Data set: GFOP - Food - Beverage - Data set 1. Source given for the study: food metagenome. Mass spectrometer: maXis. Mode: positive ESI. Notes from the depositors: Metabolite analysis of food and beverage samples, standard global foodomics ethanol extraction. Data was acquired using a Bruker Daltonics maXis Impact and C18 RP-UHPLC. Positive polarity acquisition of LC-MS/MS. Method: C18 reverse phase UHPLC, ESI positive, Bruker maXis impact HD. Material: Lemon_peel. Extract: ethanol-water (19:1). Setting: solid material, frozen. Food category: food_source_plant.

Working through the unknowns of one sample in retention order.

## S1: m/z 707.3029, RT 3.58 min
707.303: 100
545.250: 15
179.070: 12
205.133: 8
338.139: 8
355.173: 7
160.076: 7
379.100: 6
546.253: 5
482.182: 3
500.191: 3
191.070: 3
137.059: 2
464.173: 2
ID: Mass differences fit C6H10O5 to 545.250.

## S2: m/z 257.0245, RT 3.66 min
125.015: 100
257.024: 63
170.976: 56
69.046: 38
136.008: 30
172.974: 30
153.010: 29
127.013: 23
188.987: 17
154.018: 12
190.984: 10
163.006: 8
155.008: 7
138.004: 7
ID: [M+H]+ of C11H10Cl2N2O; best candidate, uncertain: 1-(2,4-dichlorophenyl)-2-imidazol-1-ylethanol, OC(Cn1ccnc1)c1ccc(Cl)cc1Cl.
Peak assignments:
  125.015 C7H6Cl+
  136.008 C8H5Cl+•
  153.010 C8H6ClO+
  154.018 C8H7ClO+•
  163.006 C8H4ClN2+
  170.976 C8H5Cl2+
  188.987 C8H7Cl2O+
  257.024 precursor
Possible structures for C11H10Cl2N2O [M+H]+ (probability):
  1-(2,4-dichlorophenyl)-2-imidazol-1-ylethanol, OC(Cn1ccnc1)c1ccc(Cl)cc1Cl, p=68%
  other, p=32%

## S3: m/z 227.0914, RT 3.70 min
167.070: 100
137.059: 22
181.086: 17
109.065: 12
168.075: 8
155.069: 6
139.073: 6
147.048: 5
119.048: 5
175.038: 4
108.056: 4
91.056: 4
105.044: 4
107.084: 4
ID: C11H15O5+; most likely C11H14O5 as [M+H]+. No structure assigned.
Peak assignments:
  109.065 C7H9O+
  167.070 C9H11O3+
  181.086 C10H13O3+

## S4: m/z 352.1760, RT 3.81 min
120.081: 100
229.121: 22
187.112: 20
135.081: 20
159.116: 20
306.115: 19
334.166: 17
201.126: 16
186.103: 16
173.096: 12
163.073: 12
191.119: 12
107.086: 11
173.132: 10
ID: Tentative composition C18H26NO6+.
Peak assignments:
  107.086 C8H11+
  120.081 C8H10N+
  135.081 C9H11O+
  159.116 C12H15+
  173.096 C12H13O+
  186.103 C13H14O+•
  187.112 C13H15O+
  334.166 C18H24NO5+
Possible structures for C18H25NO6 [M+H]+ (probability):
  Retrorsine, CC=C1CC(C)C(O)(CO)C(=O)OCC2=CCN3CCC(OC1=O)C23, p=26%
  other, p=74%

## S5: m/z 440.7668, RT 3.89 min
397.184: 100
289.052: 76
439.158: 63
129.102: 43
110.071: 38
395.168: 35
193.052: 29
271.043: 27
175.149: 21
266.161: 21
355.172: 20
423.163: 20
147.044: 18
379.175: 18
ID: Low-mass fragments fit 110.071 C5H8N3+. Commonly read as 110.071 (histidine immonium), though other structures fit.

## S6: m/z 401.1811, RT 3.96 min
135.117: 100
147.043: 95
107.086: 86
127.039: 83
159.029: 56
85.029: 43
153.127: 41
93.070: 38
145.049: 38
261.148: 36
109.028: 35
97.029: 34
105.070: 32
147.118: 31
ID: Low-mass fragments fit 159.029 C6H7O5+, 135.117 C10H15+, 127.039 C6H7O3+, 109.028 C6H5O2+, 107.086 C8H11+, 105.070 C8H9+, 97.029 C5H5O2+, 93.070 C7H9+, 85.029 C4H5O2+.

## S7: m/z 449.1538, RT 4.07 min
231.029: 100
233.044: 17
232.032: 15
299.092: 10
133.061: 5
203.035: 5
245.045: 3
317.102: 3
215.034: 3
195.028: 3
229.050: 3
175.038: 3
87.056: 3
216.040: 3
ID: Not annotated.

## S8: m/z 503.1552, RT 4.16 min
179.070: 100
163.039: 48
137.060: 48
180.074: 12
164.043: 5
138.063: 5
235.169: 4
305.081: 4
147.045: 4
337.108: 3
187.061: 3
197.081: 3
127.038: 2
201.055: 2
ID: C25H27O11+; most likely C25H26O11 as [M+H]+. No structure assigned.
Peak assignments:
  137.060 C8H9O2+
  163.039 C9H7O3+
  179.070 C10H11O3+
  305.081 C19H13O4+

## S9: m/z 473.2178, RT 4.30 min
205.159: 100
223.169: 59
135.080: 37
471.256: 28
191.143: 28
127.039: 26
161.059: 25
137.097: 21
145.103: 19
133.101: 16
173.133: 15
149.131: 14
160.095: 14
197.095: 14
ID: Low-mass fragments fit 173.133 C13H17+, 137.097 C9H13O+.

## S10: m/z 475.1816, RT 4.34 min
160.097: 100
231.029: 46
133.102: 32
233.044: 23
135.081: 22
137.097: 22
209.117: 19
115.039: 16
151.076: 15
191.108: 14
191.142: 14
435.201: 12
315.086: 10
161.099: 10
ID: Mass differences fit C12H20O10 to 151.076. Low-mass fragments fit 160.097 C7H14NO3+, 137.097 C9H13O+, 135.081 C9H11O+, 133.102 C10H13+, 115.039 C5H7O3+.

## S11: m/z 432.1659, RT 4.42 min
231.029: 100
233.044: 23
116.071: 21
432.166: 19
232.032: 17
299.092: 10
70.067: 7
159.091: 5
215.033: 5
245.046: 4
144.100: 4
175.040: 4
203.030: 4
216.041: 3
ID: Tentative composition C22H26NO8+.
Peak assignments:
  116.071 C5H10NO2+
  215.033 C12H7O4+
  231.029 C12H7O5+
  233.044 C12H9O5+
  299.092 C17H15O5+
  432.166 precursor

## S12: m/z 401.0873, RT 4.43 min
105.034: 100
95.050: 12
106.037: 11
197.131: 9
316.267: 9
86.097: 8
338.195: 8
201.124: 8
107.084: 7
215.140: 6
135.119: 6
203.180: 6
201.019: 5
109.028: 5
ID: Low-mass fragments fit 109.028 C6H5O2+, 86.097 C5H12N+.

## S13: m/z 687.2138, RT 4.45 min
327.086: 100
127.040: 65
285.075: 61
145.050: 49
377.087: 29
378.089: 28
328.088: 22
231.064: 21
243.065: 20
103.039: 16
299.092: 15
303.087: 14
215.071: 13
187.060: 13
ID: Tentative composition C30H39O18+.
Peak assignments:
  103.039 C4H7O3+
  127.040 C6H7O3+
  145.050 C6H9O4+
  187.060 C8H11O5+
  215.071 C13H11O3+
  243.065 C14H11O4+
  285.075 C16H13O5+
  299.092 C17H15O5+
  303.087 C16H15O6+
  327.086 C18H15O6+
  377.087 C18H17O9+

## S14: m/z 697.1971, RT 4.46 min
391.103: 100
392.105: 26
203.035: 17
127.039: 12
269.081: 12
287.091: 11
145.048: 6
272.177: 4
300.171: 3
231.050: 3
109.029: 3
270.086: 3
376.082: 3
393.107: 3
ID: [M+H]+ of C31H36O18; a weak lead is COc1cc(-c2oc3c(OC)c(O)c(OC)c(OC)c3c(=O)c2OC2OC(COC(=O)CC(C)(O)CC(=O)O)C(O)C(O)C2O)ccc1O or something close to it.
Peak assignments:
  127.039 C6H7O3+
  203.035 C11H7O4+
  269.081 C16H13O4+
  287.091 C16H15O5+
  391.103 C19H19O9+
Possible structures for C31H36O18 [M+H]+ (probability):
  COc1cc(-c2oc3c(OC)c(O)c(OC)c(OC)c3c(=O)c2OC2OC(COC(=O)CC(C)(O)CC(=O)O)C(O)C(O)C2O)ccc1O, p=37%
  other, p=63%

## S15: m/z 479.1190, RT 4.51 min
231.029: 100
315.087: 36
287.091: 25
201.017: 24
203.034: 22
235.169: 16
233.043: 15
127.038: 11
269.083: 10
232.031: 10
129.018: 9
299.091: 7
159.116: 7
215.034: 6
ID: Tentative composition C22H23O12+.
Peak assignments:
  127.038 C6H7O3+
  129.018 C5H5O4+
  203.034 C11H7O4+
  215.034 C12H7O4+
  231.029 C12H7O5+
  287.091 C16H15O5+
  299.091 C17H15O5+
  315.087 C17H15O6+

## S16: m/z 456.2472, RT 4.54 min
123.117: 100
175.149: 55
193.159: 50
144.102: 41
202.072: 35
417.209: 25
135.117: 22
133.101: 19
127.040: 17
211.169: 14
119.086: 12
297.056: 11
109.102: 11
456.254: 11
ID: Low-mass fragments fit 144.102 C7H14NO2+, 135.117 C10H15+, 133.101 C10H13+, 127.040 C6H7O3+, 123.117 C9H15+, 119.086 C9H11+, 109.102 C8H13+.

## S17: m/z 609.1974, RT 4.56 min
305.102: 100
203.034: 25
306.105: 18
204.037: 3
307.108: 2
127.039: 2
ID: The ion at 305.102 would be the monomer if this is a proton-bound dimer.

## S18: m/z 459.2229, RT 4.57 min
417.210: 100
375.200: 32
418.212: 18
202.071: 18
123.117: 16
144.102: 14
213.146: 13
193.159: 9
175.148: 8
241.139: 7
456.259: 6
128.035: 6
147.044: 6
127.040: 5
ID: Ion formula C22H35O10+; adduct and structure open. This scan alone may not settle the call.

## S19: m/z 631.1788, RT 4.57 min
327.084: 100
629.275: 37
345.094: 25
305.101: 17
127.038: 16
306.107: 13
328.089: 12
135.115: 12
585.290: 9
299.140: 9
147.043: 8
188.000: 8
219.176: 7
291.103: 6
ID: Tentative composition C32H32NaO12+.
Peak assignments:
  127.038 C6H7O3+
  291.103 C19H15O3+
  299.140 C20H20NaO+
  305.101 C16H17O6+
  306.107 C14H19NaO6+•
  327.084 C16H16NaO6+
  345.094 C16H18NaO7+

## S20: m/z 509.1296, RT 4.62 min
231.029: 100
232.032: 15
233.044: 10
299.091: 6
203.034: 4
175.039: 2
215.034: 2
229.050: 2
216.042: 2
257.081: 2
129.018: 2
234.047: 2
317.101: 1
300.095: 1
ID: C23H25O13+; most likely C23H24O13 as [M+H]+. No structure assigned.
Peak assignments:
  231.029 C12H7O5+
  299.091 C17H15O5+

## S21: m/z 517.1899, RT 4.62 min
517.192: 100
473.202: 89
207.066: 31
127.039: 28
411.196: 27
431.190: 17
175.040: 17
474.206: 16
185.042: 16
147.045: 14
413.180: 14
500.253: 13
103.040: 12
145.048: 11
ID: Mass differences fit C3H2O3 to 431.190.

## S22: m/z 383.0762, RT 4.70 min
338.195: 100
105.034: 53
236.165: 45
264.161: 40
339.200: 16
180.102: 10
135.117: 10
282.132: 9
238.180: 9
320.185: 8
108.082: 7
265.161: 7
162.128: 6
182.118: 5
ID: Low-mass fragments fit 162.128 C11H16N+, 135.117 C10H15+.

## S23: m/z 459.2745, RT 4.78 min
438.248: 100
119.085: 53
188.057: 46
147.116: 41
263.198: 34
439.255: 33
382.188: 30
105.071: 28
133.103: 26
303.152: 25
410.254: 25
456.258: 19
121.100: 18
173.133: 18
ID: Tentative composition C27H39O6+.

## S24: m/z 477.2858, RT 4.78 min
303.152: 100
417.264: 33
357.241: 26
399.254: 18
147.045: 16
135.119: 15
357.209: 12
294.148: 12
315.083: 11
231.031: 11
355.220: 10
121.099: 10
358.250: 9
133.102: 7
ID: Tentative composition C27H41O7+. Another ion of the same compound would help confirm this.

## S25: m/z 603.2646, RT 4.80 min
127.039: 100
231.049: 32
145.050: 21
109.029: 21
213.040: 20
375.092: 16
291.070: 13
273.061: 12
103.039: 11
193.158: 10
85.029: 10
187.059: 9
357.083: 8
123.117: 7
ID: C28H43O14+; most likely C28H42O14 as [M+H]+. No structure assigned.
Peak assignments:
  85.029 C4H5O2+
  103.039 C4H7O3+
  109.029 C6H5O2+
  123.117 C9H15+
  127.039 C6H7O3+
  145.050 C6H9O4+
  193.158 C13H21O+
  213.040 C9H9O6+
  231.049 C9H11O7+
  273.061 C11H13O8+
  357.083 C15H17O10+
  375.092 C15H19O11+

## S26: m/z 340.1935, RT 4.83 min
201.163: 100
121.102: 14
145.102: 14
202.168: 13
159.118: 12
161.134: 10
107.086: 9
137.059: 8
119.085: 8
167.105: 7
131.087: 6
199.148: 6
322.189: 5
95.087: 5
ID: Low-mass fragments fit 121.102 C9H13+, 119.085 C9H11+, 107.086 C8H11+.

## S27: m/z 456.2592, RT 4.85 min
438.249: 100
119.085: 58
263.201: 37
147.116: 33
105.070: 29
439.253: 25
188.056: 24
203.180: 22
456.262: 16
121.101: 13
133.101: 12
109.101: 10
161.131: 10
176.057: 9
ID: Tentative composition C23H38NO8+.
Peak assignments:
  105.070 C8H9+
  109.101 C8H13+
  119.085 C9H11+
  121.101 C9H13+
  133.101 C10H13+
  147.116 C11H15+
  188.056 C7H10NO5+
  203.180 C15H23+
  263.201 C17H27O2+
  438.249 C23H36NO7+
  456.262 precursor

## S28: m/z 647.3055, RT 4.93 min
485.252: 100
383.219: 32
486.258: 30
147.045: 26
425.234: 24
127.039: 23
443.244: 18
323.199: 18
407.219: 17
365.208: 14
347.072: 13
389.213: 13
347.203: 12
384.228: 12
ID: Mass differences fit C6H10O5 to 485.252, C12H20O10 to 323.199. Low-mass fragments fit 127.039 C6H7O3+.

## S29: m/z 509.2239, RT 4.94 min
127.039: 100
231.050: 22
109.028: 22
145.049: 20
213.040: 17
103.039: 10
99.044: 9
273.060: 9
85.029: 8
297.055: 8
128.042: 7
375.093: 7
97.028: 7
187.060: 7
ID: C22H37O13+; most likely C22H36O13 as [M+H]+. No structure assigned.
Peak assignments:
  85.029 C4H5O2+
  97.028 C5H5O2+
  99.044 C5H7O2+
  103.039 C4H7O3+
  109.028 C6H5O2+
  127.039 C6H7O3+
  145.049 C6H9O4+
  187.060 C8H11O5+
  213.040 C9H9O6+
  231.050 C9H11O7+
  273.060 C11H13O8+
